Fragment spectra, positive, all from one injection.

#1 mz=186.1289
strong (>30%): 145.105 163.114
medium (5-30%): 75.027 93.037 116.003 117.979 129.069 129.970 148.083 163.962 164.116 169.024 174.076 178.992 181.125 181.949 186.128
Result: Low-mass fragments fit 129.069 C10H9+. No confident formula. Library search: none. Retention 210 s.

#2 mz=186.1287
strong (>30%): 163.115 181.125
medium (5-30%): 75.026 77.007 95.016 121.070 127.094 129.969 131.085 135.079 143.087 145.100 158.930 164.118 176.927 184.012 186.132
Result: Low-mass fragments fit 145.100 C11H13+, 131.085 C10H11+. No confident formula. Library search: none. Retention 225 s.

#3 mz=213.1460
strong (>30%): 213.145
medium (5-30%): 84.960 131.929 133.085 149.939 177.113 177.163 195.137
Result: Ion formula probably C10H22NaO3+. This ion alone may not settle the call. Retention 235 s.

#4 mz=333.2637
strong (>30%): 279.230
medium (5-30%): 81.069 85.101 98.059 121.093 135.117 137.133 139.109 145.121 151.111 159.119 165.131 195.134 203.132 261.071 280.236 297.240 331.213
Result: C18H37O5+; most likely C18H36O5 as [M+H]+. No structure assigned. Likely class: Fatty Acyls. Confidence 0.83. Retention 287 s.
Peak formulas, by exact mass: 297.240 C18H33O3+ loss of 2 H2O; 279.230 C18H31O2+ loss of 3 H2O; 151.111 C10H15O+; 145.121 C8H17O2+; 135.117 C10H15+; 85.101 C6H13+; 81.069 C6H9+
Ranked candidates for C18H36O5 [M+H]+: 9,10,12-trihydroxyoctadecanoic acid, CCCCCCC(O)CC(O)C(O)CCCCCCCC(=O)O: 0.08; Isophloionolic acid, O=C(O)CCCCCCCC(O)C(O)CCCCCCCCO: 0.05; 9,10,13-trihydroxystearic acid, CCCCCC(O)CCC(O)C(O)CCCCCCCC(=O)O: 0.04; something else: 0.83

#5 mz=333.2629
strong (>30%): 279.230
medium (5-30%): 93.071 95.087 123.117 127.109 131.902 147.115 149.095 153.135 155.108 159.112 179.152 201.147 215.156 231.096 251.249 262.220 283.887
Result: Ion formula probably C18H37O5+. Likely class: Fatty Acyls. Confidence 0.68. Retention 289 s.
Peak formulas, by exact mass: 279.230 C18H31O2+ loss of 3 H2O; 149.095 C10H13O+; 123.117 C9H15+
Ranked candidates for C18H36O5 [M+H]+: Isophloionolic acid, O=C(O)CCCCCCCC(O)C(O)CCCCCCCCO: 0.19; 9,10,12-trihydroxyoctadecanoic acid, CCCCCCC(O)CC(O)C(O)CCCCCCCC(=O)O: 0.06; 9,10,13-trihydroxystearic acid, CCCCCC(O)CCC(O)C(O)CCCCCCCC(=O)O: 0.05; something else: 0.70

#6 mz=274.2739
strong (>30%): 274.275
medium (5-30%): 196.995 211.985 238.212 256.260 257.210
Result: Ion formula C16H36NO2+; adduct and structure open. Retention 293 s.

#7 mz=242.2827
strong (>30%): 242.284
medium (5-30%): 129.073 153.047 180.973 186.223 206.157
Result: Ion formula probably C16H36N+. This scan alone may not settle the call. Retention 296 s.

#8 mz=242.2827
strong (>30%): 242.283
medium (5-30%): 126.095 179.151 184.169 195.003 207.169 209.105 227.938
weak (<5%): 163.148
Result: Ion formula probably C16H36N+. This scan alone may not settle the call. Retention 299 s.

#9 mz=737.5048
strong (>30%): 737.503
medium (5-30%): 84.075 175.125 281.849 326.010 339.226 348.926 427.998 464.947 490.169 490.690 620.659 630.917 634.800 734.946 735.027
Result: Ion formula probably C36H74NaO13+. This ion alone may not settle the call. Retention 332 s.

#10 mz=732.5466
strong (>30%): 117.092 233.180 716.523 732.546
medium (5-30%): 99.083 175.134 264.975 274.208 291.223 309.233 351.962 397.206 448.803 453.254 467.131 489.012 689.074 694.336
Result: Ion formula probably C36H78NO13+. This scan alone may not settle the call. Retention 337 s.

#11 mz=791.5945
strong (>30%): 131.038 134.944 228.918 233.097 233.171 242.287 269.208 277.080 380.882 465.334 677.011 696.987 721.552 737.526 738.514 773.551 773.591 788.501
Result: Ion formula probably C42H84N2O9P+. This scan alone may not settle the call. Retention 351 s.

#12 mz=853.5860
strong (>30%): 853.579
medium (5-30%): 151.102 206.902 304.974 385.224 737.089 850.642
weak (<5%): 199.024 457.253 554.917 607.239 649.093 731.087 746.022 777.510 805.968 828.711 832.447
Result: Ion formula probably C42H86NaO15+. This ion alone may not settle the call. Retention 368 s.

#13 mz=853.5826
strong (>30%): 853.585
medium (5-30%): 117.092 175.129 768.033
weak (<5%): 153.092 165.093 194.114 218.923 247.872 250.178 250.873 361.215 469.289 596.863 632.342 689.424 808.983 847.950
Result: Ion formula probably C42H86NaO15+. This ion alone may not settle the call. Retention 370 s.

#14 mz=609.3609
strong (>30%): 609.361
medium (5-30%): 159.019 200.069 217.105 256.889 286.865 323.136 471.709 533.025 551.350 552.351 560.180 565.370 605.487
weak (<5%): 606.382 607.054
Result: Ion formula probably C31H54NaO10+. This ion alone may not settle the call. Retention 386 s.

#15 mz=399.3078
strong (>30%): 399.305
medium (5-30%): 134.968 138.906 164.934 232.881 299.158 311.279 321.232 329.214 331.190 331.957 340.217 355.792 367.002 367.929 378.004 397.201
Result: Ion formula probably C21H44NaO5+. This ion alone may not settle the call. Retention 402 s.

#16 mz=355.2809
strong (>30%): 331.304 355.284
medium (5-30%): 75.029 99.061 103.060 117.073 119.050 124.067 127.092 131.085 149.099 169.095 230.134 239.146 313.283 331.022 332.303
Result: Ion formula C19H40NaO4+; adduct and structure open. This ion alone may not settle the call. Retention 404 s.

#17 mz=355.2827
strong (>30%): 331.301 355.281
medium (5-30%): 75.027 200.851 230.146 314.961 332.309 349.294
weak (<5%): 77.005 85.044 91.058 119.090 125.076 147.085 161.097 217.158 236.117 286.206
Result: Ion formula C21H39O4+; adduct and structure open. This scan alone may not settle the call. Retention 406 s.

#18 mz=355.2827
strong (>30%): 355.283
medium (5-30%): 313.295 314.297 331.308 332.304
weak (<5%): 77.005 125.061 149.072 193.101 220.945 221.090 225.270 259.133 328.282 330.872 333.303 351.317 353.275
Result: Ion formula probably C21H39O4+. This scan alone may not settle the call. Retention 407 s.

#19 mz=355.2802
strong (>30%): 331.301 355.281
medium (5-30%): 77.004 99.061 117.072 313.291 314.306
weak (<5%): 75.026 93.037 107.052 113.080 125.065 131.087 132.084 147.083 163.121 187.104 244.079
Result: Ion formula probably C19H40NaO4+. This ion alone may not settle the call. Retention 408 s.

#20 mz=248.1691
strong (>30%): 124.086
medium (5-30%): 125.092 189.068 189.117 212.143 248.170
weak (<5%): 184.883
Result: Ion formula probably C12H19N6+. The selected precursor is its M+1 isotope peak. Confidence 0.73. Retention 419 s.

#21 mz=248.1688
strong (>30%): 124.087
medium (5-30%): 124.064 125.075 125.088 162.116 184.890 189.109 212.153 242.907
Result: Ion formula probably C12H19N6+. The selected precursor is its M+1 isotope peak. Confidence 0.55. Retention 425 s.

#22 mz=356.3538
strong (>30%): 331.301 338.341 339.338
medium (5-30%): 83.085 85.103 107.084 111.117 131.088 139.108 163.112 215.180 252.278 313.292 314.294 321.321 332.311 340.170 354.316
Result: Ion formula C22H46NO2+; adduct and structure open. This scan alone may not settle the call. Much of the strong signal is not assigned to this ion. Retention 428 s.

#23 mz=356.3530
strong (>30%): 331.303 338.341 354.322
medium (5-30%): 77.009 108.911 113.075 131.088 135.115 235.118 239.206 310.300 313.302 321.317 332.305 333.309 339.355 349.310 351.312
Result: Ion formula C22H46NO2+; adduct and structure open. Retention 429 s.

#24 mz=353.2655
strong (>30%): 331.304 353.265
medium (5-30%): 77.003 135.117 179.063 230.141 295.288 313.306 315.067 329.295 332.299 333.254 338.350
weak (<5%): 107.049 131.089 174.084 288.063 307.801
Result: Ion formula C19H38NaO4+; adduct and structure open. This ion alone may not settle the call. Much of the strong signal is not assigned to this ion. Retention 431 s.

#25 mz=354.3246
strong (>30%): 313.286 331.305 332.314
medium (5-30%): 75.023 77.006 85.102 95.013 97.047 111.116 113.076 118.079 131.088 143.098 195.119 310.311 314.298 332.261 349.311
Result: Low-mass fragments fit 111.116 C8H15+, 95.013 C5H3O2+, 85.102 C6H13+. No confident formula. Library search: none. Retention 441 s.

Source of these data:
MS platform: maXis
Study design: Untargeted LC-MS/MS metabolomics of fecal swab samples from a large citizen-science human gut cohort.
This injection: run type: blank
Title: AmericanGut3K dataset
Keywords: Fecal
